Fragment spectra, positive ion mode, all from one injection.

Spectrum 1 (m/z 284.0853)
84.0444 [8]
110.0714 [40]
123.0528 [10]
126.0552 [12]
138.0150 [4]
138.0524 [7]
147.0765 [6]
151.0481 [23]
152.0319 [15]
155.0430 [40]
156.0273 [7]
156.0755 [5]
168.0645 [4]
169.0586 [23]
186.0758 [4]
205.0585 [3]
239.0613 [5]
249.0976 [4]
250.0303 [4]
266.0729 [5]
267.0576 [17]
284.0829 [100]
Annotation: Precursor loses C5H7NO3 to 155.0430. Formula candidates: C9H15N3NaO6+ (score 0.74, explains 77%). Top candidate: [M+Na]+ of C9H15N3O6. Assuming C9H15N3NaO6+: fragments: 205.0585 C8H10N2NaO3+, 186.0758 C8H12NO4+, 169.0586 C5H10N2NaO3+, 156.0273 C4H7NNaO4+, 155.0430 C4H8N2NaO3+, 152.0319 C5H7NNaO3+, 151.0481 C5H8N2NaO2+, 147.0765 C5H11N2O3+, 138.0524 C5H9NNaO2+, 126.0552 C6H8NO2+, 123.0528 C4H8N2NaO+, 110.0714 C5H8N3+, 84.0444 C4H6NO+. tR 40 s. Energy setting: 32.

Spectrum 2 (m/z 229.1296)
56.0498 [8] [C3H6N+]
70.0653 [65] [C4H8N+]
84.0446 [26] [C4H6NO+]
84.0804 [11] [C5H10N+]
114.0670 [77] [C4H8N3O+ (*N=C1N=C(O)C(C)N1)]
116.0709 [51] [C5H10NO2+ (*CCCC(N)C(=O)O)]
129.1390 [5] [C7H17N2+ (C2N2O3 lost)]
130.0491 [10] [C5H8NO3+ (C4H9N3 lost)]
136.0390 [8] [C7H6NO2+ (C2H11N3O lost)]
137.0428 [17]
142.0495 [20] [C6H8NO3+ (C3H9N3 lost)]
159.0763 [24] [C6H11N2O3+ (C3H6N2 lost)]
165.0384 [6]
166.0974 [31] [C8H12N3O+ (CH5NO2 lost)]
184.1086 [12] [C8H14N3O2+ (CH3NO lost)]
185.0926 [23] [C8H13N2O3+ (CH4N2 lost)]
192.9815 [9]
210.9920 [15]
211.1167 [5]
212.1024 [11] [C9H14N3O3+ (NH3 lost)]
213.0862 [11]
229.1292 [100] [precursor]
Annotation: [M+H]+ of C9H16N4O3, probably CC1NC(=NCCCC(N)C(=O)O)N=C1O. Likely class: Carboxylic acids and derivatives. Confidence 0.84. tR 44 s. Energy setting: 32.
Possible structures for C9H16N4O3 [M+H]+ (probability): CC1NC(=NCCCC(N)C(=O)O)N=C1O 0.84 | not listed 0.16

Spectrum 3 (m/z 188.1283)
58.0654 [3] [C3H8N+]
72.0814 [1] [C4H10N+]
100.0745 [1]
114.0917 [6] [C6H12NO+ (C3H6O2 lost)]
170.1170 [2] [C9H16NO2+ (H2O lost)]
188.1284 [100] [precursor]
Annotation: C9H18NO3+; most likely C9H17NO3 as [M+H]+. No structure assigned. Confidence 0.71. tR 47 s. Energy setting: 32.
Possible structures for C9H18NO3 [M]+ (probability): (4,4-dimethylmorpholin-4-ium-2-yl) propanoate, CCC(=O)OC1C[N+](C)(C)CCO1 0.13 | not listed 0.87

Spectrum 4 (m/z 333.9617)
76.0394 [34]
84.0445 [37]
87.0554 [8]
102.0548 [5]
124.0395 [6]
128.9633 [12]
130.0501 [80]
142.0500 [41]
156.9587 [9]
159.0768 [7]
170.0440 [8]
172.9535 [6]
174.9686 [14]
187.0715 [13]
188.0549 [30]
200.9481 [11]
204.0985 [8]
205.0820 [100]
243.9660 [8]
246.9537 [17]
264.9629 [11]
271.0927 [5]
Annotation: Low-mass fragments fit 130.0501 C5H8NO3+, 124.0395 C6H6NO2+, 87.0554 C3H7N2O+, 84.0445 C4H6NO+, 76.0394 C2H6NO2+. Often a marker: 84.0445 (glutamate or glutamine fragment); isomers are possible. The spectrum may be mixed. tR 51 s. Energy setting: 32.

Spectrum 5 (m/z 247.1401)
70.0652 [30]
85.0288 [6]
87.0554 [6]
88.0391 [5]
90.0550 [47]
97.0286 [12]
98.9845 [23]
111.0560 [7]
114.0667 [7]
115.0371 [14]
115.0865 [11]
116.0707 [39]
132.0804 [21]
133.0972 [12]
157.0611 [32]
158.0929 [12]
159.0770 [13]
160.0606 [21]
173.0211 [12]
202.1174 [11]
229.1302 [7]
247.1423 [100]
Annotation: Precursor loses H2O to 229.1302. Low-mass fragments fit 160.0606 C6H10NO4+, 159.0770 C6H11N2O3+, 158.0929 C6H12N3O2+, 157.0611 C6H9N2O3+, 133.0972 C5H13N2O2+, 116.0707 C5H10NO2+, 115.0865 C5H11N2O+, 114.0667 C4H8N3O+, 97.0286 C5H5O2+, 90.0550 C3H8NO2+, 88.0391 C3H6NO2+, 87.0554 C3H7N2O+, 85.0288 C4H5O2+, 70.0652 C4H8N+. Often a marker: 70.0652 (proline immonium); isomers are possible. tR 45 s. Energy setting: 32.

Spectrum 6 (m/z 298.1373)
73.0470 [8]
123.0531 [10] [C4H8N2NaO+]
124.0375 [4] [C4H7NNaO2+]
151.0480 [71] [C5H8N2NaO2+]
152.0321 [71] [C5H7NNaO3+]
169.0593 [100] [C5H10N2NaO3+]
169.0954 [34] [C6H14N2NaO2+]
253.0769 [11]
253.1194 [14]
263.0619 [12]
266.0214 [10]
266.9993 [5]
267.9991 [13]
280.0866 [20]
281.0695 [27]
282.0528 [25]
283.0326 [9]
284.0307 [28]
Annotation: Best ion formula, uncertain: C11H21N3NaO5+. Likely class: Carboxylic acids and derivatives. Confidence 0.54. tR 43 s. Energy setting: 32.

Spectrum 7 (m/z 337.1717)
60.0560 [14]
69.0333 [6] [C4H5O+]
70.0652 [48] [C4H8N+]
72.0811 [14] [C4H10N+]
98.9842 [68]
100.9889 [9]
112.0878 [23] [C5H10N3+]
114.0660 [5] [C4H8N3O+]
114.0907 [23] [C6H12NO+]
114.1066 [36]
131.1301 [5] [C5H15N4+]
156.1147 [5]
173.0215 [38]
173.1399 [88] [C7H17N4O+]
198.1139 [7]
203.1525 [8]
216.1239 [7] [C10H18NO4+]
217.1297 [44] [C8H17N4O3+]
257.1632 [14]
263.0406 [7]
319.1614 [11] [C12H23N4O6+ (H2O lost)]
337.1718 [100] [precursor]
Annotation: Best ion formula, uncertain: C12H25N4O7+. Confidence 0.64. tR 40 s. Energy setting: 32.

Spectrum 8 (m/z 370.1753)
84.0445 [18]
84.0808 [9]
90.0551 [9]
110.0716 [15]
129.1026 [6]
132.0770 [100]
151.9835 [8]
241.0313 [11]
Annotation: Low-mass fragments fit 129.1026 C6H13N2O+, 110.0716 C5H8N3+, 90.0551 C3H8NO2+, 84.0808 C5H10N+, 84.0445 C4H6NO+. Often a marker: 110.0716 (histidine immonium), 84.0445 (glutamate or glutamine fragment); isomers are possible. tR 43 s. Energy setting: 32.

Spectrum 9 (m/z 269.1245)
55.0546 [8] [C4H7+]
72.0809 [64] [C4H10N+]
84.0446 [28] [C4H6NO+]
84.0809 [59] [C5H10N+]
102.0544 [4] [C4H8NO2+]
110.0715 [47] [C5H8N3+]
114.0549 [6] [C5H8NO2+]
129.1025 [100] [C6H13N2O+]
130.1059 [6]
139.0867 [10] [C7H11N2O+]
156.0771 [49] [C6H10N3O2+]
187.1079 [8] [C8H15N2O3+ (C3H2N2O lost)]
204.1348 [9]
214.1212 [10]
222.1236 [16]
223.1163 [10]
239.1513 [7]
240.1342 [30]
269.1263 [18] [precursor]
Annotation: [M+H]+ of C11H16N4O4; probably N-Acetyl-L-carnosine, CC(=O)NCCC(=O)NC(Cc1cnc[nH]1)C(=O)O or a near isomer. Confidence 0.82. The spectrum may be mixed. tR 61 s. Energy setting: 32.
Possible structures for C11H16N4O4 [M+H]+ (probability): N-Acetyl-L-carnosine, CC(=O)NCCC(=O)NC(Cc1cnc[nH]1)C(=O)O 0.27 | not listed 0.73

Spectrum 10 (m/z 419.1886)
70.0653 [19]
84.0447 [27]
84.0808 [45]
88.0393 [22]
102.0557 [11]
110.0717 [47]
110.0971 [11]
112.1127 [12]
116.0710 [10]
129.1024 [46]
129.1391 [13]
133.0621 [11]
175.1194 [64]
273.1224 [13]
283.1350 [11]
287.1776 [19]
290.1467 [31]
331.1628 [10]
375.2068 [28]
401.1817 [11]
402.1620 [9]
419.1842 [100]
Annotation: Precursor loses C5H7NO3 to 290.1467. Formula candidates: C21H25F2N4O3+ (score 0.74, explains 72%); C15H27N6O8+ (score 0.26, explains 64%). Top candidate: [M+H]+ of C21H24F2N4O3. Assuming C21H25F2N4O3+: assigned ions: 402.1620 C21H22F2N3O3+, 331.1628 C19H21F2N2O+, 290.1467 C16H18F2N3+, 283.1350 C16H16FN4+, 175.1194 C6H15N4O2+, 129.1391 C7H17N2+, 129.1024 C6H13N2O+, 116.0710 C5H10NO2+, 112.1127 C7H14N+, 110.0971 C7H12N+, 102.0557 C4H8NO2+, 88.0393 C3H6NO2+, 84.0808 C5H10N+, 84.0447 C4H6NO+, 70.0653 C4H8N+. The spectrum may be mixed. tR 46 s. Energy setting: 32.

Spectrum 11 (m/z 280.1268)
72.0810 [7] [C4H10N+]
123.0530 [7] [C4H8N2NaO+]
126.0913 [3] [C7H12NO+]
144.1026 [3] [C7H14NO2+]
151.0482 [3] [C5H8N2NaO2+]
152.0690 [12] [C6H11NNaO2+]
165.1001 [4] [C7H14N2NaO+]
169.0591 [7] [C5H10N2NaO3+]
172.0991 [3]
174.9691 [7]
180.0277 [3] [C6H7NNaO4+]
184.0980 [3] [C9H14NO3+ (C2H5N2NaO lost)]
198.1124 [9] [C10H16NO3+ (CH3N2NaO lost)]
206.0425 [11] [C8H9NNaO4+ (C3H10N2 lost)]
209.0918 [8] [C10H13N2O3+ (CH6NNaO lost)]
216.1232 [22] [C10H18NO4+ (CHN2Na lost)]
234.1305 [4]
244.1179 [19]
262.1291 [29]
263.1021 [5]
266.9985 [4]
280.1278 [100] [precursor]
Annotation: Composition C11H19N3NaO4+; not identified further. Likely class: Carboxylic acids and derivatives. This ion alone may not settle the call. Confidence 0.93. tR 57 s. Energy setting: 32.

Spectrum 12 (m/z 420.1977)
84.0443 [22] [C4H6NO+]
84.0809 [46] [C5H10N+]
110.0572 [13]
110.0725 [9]
127.0391 [10] [C6H7O3+]
128.0711 [22] [C6H10NO2+]
129.1024 [30] [C6H13N2O+]
130.0867 [26] [C6H12NO2+]
192.1010 [13]
213.1257 [13] [C13H15N3+•]
255.1341 [10] [C12H19N2O4+]
258.1457 [81] [C11H20N3O4+]
282.1448 [9] [C13H20N3O4+]
300.1556 [26] [C13H22N3O5+]
324.1560 [39] [C15H22N3O5+ (C2H8O4 lost)]
336.1557 [97] [C16H22N3O5+ (CH8O4 lost)]
348.1563 [100] [C17H22N3O5+ (H8O4 lost)]
354.1670 [17] [C16H24N3O6+ (CH6O3 lost)]
366.1663 [98] [C17H24N3O6+ (3 H2O lost)]
384.1771 [30] [C17H26N3O7+ (2 H2O lost)]
402.1893 [15]
420.1988 [24] [precursor]
Annotation: Best ion formula, uncertain: C17H30N3O9+. Confidence 0.68. tR 61 s. Energy setting: 32.
Possible structures for C17H29N3O9 [M+H]+ (probability): O=C1CCC(C(=O)NC(CCCCNCC(=O)C(O)C(O)C(O)CO)C(=O)O)N1 (in silico) 0.15 | not listed 0.85

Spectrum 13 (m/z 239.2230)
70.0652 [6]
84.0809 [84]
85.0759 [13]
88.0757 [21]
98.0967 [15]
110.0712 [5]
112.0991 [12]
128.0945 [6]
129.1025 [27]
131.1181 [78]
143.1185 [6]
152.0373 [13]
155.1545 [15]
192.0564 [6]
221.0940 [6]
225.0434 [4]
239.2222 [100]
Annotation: Low-mass fragments fit 155.1545 C9H19N2+, 110.0712 C5H8N3+, 98.0967 C6H12N+, 85.0759 C4H9N2+, 84.0809 C5H10N+, 70.0652 C4H8N+. Often a marker: 84.0809 (lysine or pipecolate immonium); isomers are possible. The spectrum may be mixed. tR 55 s. Energy setting: 32.

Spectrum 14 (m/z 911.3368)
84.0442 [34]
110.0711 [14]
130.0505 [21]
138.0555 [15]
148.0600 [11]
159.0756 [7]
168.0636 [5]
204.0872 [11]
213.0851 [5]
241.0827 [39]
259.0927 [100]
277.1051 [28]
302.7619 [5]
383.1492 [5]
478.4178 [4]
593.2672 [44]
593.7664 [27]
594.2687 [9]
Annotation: Low-mass fragments fit 138.0555 C7H8NO2+, 130.0505 C5H8NO3+, 110.0711 C5H8N3+, 84.0442 C4H6NO+. Often a marker: 84.0442 (glutamate or glutamine fragment); isomers are possible. tR 47 s. Energy setting: 32.

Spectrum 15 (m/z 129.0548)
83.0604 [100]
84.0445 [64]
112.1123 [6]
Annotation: Composition C6H9O3+; not identified further. A better scan would help confirm this. Some main peaks are unassigned, so the spectrum may be mixed. tR 41 s. Energy setting: 32.

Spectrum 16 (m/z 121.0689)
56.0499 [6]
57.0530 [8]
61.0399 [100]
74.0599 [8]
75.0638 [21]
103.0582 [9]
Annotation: Composition C4H10NO3+; not identified further. The selected precursor is its M+1 isotope peak. The spectrum may be mixed. tR 39 s. Energy setting: 32.

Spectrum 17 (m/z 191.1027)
62.0603 [100] [C2H8NO+]
70.0290 [14] [C3H4NO+]
74.0235 [6] [C2H4NO2+]
76.0395 [15] [C2H6NO2+]
84.0445 [57] [C4H6NO+]
88.0393 [30] [C3H6NO2+]
110.0243 [34] [C5H4NO2+ (C2H11NO2 lost)]
127.0496 [5] [C5H7N2O2+ (C2H8O2 lost)]
127.0861 [6] [C6H11N2O+ (CH2O2 + H2O lost)]
128.0708 [61] [C6H10NO2+ (CH5NO2 lost)]
130.0501 [37] [C5H8NO3+ (C2H7NO lost)]
131.0454 [13] [C4H7N2O3+ (C3H8O lost)]
145.0605 [20] [C5H9N2O3+ (C2H6O lost)]
156.0295 [24]
173.0578 [8]
173.0927 [22] [C7H13N2O3+ (H2O lost)]
174.0762 [98] [C7H12NO4+ (NH3 lost)]
191.1022 [34] [precursor]
Annotation: [M+H]+ of C7H14N2O4; best candidate, uncertain: n5-(2-hydroxyethyl)-l-glutamine, NC(CCC(=O)NCCO)C(=O)O. Likely class: Carboxylic acids and derivatives. Confidence 0.61. tR 44 s. Energy setting: 32.
Possible structures for C7H14N2O4 [M+H]+ (probability): n5-(2-hydroxyethyl)-l-glutamine, NC(CCC(=O)NCCO)C(=O)O 0.61 | 2-amino-5-(2-aminoethoxy)-5-oxopentanoic acid, NCCOC(=O)CCC(N)C(=O)O 0.12 | not listed 0.27

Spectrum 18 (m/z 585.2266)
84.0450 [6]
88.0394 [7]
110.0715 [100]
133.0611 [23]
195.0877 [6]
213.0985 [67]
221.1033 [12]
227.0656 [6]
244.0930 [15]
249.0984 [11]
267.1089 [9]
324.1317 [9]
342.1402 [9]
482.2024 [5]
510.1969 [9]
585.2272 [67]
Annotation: Low-mass fragments fit 110.0715 C5H8N3+, 88.0394 C3H6NO2+, 84.0450 C4H6NO+. Often a marker: 110.0715 (histidine immonium); isomers are possible. tR 47 s. Energy setting: 32.

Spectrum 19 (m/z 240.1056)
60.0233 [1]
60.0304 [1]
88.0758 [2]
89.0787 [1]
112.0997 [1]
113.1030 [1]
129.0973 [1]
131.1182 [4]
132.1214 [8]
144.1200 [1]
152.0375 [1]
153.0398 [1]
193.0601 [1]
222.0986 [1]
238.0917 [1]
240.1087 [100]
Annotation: Low-mass fragments fit 88.0758 C4H10NO+. The spectrum may be mixed. tR 40 s. Energy setting: 32.

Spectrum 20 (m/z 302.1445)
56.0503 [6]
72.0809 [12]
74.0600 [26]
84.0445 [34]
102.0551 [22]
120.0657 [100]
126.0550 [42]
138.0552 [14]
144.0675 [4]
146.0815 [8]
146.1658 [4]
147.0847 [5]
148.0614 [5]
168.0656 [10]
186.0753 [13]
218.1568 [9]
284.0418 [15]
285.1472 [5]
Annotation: Formula candidates: C10H24NO9+ (score 0.76, explains 65%). Assuming C10H24NO9+: fragment formulas: 186.0753 C8H12NO4+, 168.0656 C8H10NO3+. tR 40 s. Energy setting: 32.

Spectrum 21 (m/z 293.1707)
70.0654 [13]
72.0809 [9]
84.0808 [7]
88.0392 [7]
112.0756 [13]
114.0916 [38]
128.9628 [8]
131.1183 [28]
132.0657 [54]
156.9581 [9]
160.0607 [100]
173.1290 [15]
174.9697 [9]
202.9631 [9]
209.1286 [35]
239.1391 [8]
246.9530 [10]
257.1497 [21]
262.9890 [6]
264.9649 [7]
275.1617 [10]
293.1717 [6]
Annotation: Precursor loses 2 H2O to 257.1497, C6H10O5 to 131.1183. Low-mass fragments fit 173.1290 C8H17N2O2+, 160.0607 C6H10NO4+, 132.0657 C5H10NO3+, 131.1183 C6H15N2O+, 114.0916 C6H12NO+, 112.0756 C6H10NO+, 88.0392 C3H6NO2+, 84.0808 C5H10N+, 72.0809 C4H10N+, 70.0654 C4H8N+. tR 59 s. Energy setting: 32.

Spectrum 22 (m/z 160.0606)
55.0545 [16] [C4H7+]
60.0811 [49] [C3H10N+ (C3O4 lost)]
83.0493 [12] [C5H7O+ (CH3NO3 lost)]
96.0444 [17] [C5H6NO+ (CH2O2 + H2O lost)]
101.0598 [100] [C5H9O2+ (CHNO2 lost)]
114.0548 [10] [C5H8NO2+ (CH2O2 lost)]
132.0653 [8] [C5H10NO3+ (CO lost)]
142.0500 [7] [C6H8NO3+ (H2O lost)]
Annotation: Best ion formula, uncertain: C6H10NO4+. May be an in-source fragment. Confidence 0.85. The spectrum may be mixed. tR 50 s. Energy setting: 32.

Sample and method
Organism: Homo sapiens
MS platform: Thermo Q Exactive HF-X Orbitrap
Preparation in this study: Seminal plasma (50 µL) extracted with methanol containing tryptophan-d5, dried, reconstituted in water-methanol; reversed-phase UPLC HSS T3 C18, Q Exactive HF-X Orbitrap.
Study design: Pilot study testing the feasibility of untargeted metabolomics on human seminal plasma from a cohort on environmental effects on sperm and development. Samples are grouped by semen quality and live birth outcome, alongside NIST plasma reference material and pooled QC samples.
Sample: clinical group: low semen quality; birth outcome: Not-live birth; material: seminal plasma; seminal quality: LSQ
Data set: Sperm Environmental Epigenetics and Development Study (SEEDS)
